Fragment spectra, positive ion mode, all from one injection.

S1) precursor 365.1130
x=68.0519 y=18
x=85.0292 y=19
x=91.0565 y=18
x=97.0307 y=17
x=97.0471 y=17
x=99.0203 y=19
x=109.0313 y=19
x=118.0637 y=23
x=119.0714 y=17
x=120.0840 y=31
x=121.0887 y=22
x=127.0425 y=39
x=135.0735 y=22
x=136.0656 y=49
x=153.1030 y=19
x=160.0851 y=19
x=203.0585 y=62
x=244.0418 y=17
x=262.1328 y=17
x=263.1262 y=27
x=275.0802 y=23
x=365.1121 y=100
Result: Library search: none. Formula: undetermined. Mass differences fit C6H10O5 to 203.0585. Fragments with one fitting formula: 119.0714 C5H11O3+, 85.0292 C4H5O2+. RT = 0.7 min

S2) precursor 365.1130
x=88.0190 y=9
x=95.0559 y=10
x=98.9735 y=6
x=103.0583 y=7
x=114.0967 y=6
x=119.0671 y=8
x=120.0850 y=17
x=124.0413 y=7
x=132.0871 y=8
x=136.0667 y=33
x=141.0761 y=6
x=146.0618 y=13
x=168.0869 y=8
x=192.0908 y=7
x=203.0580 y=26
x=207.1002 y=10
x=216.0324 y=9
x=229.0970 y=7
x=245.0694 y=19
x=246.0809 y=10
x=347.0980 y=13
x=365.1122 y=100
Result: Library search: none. Formula: undetermined. Mass differences fit C6H10O5 to 203.0580. RT = 0.7 min

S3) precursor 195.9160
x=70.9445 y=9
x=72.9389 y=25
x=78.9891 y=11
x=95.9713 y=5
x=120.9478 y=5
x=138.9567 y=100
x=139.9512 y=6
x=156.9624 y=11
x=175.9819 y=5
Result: Reads as inorganic or metal-containing ion. Confidence 0.80. RT = 0.5 min

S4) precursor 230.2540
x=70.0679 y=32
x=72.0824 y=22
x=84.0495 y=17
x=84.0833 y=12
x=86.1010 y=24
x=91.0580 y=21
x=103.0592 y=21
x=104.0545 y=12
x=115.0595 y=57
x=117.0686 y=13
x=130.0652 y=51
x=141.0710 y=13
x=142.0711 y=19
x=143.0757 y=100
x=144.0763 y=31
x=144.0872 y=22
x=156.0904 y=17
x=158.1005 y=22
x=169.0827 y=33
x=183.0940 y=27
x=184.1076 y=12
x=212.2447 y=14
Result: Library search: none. Formula: undetermined. RT = 0.7 min

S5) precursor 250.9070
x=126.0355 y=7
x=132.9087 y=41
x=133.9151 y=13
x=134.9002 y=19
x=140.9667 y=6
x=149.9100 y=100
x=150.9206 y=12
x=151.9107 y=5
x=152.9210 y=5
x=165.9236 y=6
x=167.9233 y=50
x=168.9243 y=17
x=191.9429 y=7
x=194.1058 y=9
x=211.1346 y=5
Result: Reads as inorganic or metal-containing ion. Confidence 0.80. RT = 0.3 min

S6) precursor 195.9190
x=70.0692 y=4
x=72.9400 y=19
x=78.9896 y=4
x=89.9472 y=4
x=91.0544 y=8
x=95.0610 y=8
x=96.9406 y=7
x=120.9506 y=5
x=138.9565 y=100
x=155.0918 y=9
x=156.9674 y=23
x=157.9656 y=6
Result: Reads as inorganic or metal-containing ion. Confidence 0.80. RT = 0.4 min

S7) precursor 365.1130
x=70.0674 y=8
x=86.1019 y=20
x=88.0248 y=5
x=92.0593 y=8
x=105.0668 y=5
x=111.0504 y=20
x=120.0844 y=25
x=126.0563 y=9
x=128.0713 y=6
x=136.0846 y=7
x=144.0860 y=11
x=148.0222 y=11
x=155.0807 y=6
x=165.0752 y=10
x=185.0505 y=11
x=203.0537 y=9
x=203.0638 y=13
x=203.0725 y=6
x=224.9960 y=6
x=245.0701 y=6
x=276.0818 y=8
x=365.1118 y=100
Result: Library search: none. Formula: undetermined. Fragments with one fitting formula: 126.0563 C6H8NO2+, 105.0668 C3H9N2O2+. RT = 0.7 min

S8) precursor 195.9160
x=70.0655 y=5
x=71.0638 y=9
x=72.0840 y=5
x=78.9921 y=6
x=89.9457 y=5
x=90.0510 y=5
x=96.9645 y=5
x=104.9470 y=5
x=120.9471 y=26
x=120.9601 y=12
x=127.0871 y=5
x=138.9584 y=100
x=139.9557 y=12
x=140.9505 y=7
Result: Reads as inorganic or metal-containing ion. Confidence 0.80. RT = 0.4 min

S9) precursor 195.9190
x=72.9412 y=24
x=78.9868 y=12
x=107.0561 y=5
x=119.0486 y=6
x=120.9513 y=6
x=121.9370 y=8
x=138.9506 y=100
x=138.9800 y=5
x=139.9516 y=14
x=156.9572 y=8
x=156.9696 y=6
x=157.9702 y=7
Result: Reads as inorganic or metal-containing ion. Confidence 0.65. RT = 0.4 min

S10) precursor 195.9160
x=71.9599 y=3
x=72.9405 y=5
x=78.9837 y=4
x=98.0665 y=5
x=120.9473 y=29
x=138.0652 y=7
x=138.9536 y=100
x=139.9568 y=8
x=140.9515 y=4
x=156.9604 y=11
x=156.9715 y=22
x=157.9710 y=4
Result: Reads as inorganic or metal-containing ion. Confidence 0.80. RT = 0.2 min

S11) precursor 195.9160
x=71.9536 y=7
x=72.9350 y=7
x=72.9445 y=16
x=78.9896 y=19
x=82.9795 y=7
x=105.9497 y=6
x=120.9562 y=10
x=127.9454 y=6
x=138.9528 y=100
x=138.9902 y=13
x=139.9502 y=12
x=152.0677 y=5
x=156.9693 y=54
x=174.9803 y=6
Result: Reads as inorganic or metal-containing ion. Confidence 0.80. RT = 0.3 min

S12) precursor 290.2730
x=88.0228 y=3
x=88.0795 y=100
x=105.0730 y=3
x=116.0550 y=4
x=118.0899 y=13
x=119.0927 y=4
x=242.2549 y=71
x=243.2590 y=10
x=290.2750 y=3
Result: Best ion formula, uncertain: C16H36NO3+. Much of the strong signal is not assigned to this ion. RT = 0.6 min

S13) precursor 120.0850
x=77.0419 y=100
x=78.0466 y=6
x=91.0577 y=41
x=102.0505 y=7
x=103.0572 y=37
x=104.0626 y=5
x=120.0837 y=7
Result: Best ion formula, uncertain: C5H14NS+. The call may need more than this one scan. Confidence 0.80. RT = 0.7 min.
Assigned peaks: 77.0419: C3H9S+ | 91.0577: C4H11S+ | 120.0837: C5H14NS+ (precursor)

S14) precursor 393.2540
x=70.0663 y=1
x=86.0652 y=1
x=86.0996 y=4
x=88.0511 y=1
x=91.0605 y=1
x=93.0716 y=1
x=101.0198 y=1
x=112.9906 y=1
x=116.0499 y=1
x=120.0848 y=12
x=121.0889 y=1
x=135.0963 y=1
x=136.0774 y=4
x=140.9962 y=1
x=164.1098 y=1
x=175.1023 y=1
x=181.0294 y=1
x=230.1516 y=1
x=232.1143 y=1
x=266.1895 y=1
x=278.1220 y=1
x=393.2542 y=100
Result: Best ion formula, uncertain: C20H33N4O4+. The call may need more than this one scan. RT = 0.7 min

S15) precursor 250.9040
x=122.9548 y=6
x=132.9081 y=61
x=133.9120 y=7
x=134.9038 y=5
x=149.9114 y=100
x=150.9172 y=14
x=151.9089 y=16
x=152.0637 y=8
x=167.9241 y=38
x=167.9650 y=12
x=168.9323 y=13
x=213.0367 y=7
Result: Reads as inorganic or metal-containing ion. Confidence 0.80. RT = 0.1 min

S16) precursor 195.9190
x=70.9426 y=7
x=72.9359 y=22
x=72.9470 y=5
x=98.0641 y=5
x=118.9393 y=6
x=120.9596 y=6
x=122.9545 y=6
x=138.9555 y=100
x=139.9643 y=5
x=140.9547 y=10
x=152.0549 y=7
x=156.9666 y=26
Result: Reads as inorganic or metal-containing ion. Confidence 0.80. RT = 0.1 min

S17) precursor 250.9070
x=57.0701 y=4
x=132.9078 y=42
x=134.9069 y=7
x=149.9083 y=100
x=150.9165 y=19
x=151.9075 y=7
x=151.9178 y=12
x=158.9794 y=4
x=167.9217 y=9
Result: Reads as inorganic or metal-containing ion. Confidence 0.80. RT = 0.4 min

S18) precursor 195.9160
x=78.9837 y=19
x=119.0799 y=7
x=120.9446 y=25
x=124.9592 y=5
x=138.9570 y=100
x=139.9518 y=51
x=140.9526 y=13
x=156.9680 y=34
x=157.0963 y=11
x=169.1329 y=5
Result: Reads as inorganic or metal-containing ion. Confidence 0.80. RT = 0.0 min

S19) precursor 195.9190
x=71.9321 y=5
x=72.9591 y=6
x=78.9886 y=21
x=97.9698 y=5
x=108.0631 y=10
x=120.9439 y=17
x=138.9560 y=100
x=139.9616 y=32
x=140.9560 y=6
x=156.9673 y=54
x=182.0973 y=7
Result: Reads as inorganic or metal-containing ion. Confidence 0.80. RT = 0.1 min

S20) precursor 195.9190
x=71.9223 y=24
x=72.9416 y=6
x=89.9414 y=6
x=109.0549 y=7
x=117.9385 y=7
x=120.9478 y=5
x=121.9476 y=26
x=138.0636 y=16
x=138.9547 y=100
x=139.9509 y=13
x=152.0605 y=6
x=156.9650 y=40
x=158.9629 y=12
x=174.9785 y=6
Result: Reads as inorganic or metal-containing ion. Confidence 0.65. RT = 0.1 min

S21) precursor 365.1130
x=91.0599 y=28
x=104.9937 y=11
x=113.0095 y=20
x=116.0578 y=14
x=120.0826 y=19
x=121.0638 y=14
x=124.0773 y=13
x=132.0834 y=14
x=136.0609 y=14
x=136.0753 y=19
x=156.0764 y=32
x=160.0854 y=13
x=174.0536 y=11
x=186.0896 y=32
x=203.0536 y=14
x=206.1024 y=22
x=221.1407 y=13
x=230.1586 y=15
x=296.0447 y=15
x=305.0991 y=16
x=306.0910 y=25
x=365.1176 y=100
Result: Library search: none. Formula: undetermined. Fragments with one fitting formula: 124.0773 C7H10NO+. RT = 0.7 min

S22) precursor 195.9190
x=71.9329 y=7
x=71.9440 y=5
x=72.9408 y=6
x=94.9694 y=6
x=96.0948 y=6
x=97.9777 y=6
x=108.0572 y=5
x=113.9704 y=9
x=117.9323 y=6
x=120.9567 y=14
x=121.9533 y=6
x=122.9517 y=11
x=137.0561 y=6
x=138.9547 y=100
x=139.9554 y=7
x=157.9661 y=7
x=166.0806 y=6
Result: Reads as inorganic or metal-containing ion. Confidence 0.65. RT = 0.2 min

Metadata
Sample origin: Bacillus velezensis and Rhizoctonia solani
Mass spectrometer: Xevo G2 Q-Tof
Preparation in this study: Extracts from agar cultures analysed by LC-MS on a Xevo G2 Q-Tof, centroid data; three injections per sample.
Sample metadata: setting: interaction zone; treatment: co-culture with R. solani
Dataset: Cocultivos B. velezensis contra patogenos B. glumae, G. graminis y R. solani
Tags: coculture
